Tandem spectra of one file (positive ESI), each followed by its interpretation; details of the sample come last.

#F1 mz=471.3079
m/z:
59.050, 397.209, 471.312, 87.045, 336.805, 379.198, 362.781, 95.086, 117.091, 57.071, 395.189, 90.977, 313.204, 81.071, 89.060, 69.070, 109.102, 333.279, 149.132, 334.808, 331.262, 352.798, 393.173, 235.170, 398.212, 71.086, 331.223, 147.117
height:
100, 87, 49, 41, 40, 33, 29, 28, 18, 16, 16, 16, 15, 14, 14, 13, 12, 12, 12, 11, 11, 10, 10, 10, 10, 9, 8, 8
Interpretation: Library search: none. No confident formula. Fragments with one fitting formula: 149.132 C11H17+, 147.117 C11H15+, 117.091 C6H13O2+, 109.102 C8H13+, 95.086 C7H11+, 89.060 C4H9O2+, 87.045 C4H7O2+, 81.071 C6H9+, 69.070 C5H9+, 57.071 C4H9+. tR 33.4 min.

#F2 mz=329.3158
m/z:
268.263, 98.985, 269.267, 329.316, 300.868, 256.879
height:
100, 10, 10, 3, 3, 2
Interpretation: The ion is C19H41N2O2+. tR 33.5 min.

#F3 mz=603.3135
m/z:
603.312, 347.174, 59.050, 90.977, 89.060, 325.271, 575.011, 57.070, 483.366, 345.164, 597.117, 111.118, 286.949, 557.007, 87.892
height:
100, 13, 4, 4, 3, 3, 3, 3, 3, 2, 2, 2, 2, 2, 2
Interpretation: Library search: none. No confident formula. Fragments with one fitting formula: 111.118 C8H15+, 89.060 C4H9O2+, 59.050 C3H7O+, 57.070 C4H9+. tR 33.7 min.

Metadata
Species: Vulcanidas insolatus
Instrument: Q Exactive
Preparation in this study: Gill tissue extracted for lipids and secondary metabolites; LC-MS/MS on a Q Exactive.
Material: gill tissue
Dataset: Bathymodiolus comp
